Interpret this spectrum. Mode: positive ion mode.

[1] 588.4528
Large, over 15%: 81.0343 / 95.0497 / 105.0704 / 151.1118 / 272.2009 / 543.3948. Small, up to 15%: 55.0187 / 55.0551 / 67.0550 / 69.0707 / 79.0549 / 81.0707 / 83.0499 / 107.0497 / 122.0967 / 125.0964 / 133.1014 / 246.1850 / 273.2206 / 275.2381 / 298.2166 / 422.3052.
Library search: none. Formula candidates: C38H58N3O2+ (score 0.09, explains 100%). Mass differences fit C2H7N to 543.3948. Fragments with one fitting formula: 133.1014 C10H13+, 122.0967 C8H12N+, 107.0497 C7H7O+, 105.0704 C8H9+, 95.0497 C6H7O+, 81.0707 C6H9+, 81.0343 C5H5O+, 79.0549 C6H7+, 69.0707 C5H9+, 67.0550 C5H7+. Elutes at 333 s.

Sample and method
Source: Limonia acidissima
Acquired on: Q Exactive
Sample: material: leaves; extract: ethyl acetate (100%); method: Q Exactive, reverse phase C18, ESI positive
Study: sdiv ecometabolomics toydataset
Keywords: ecometabolomics
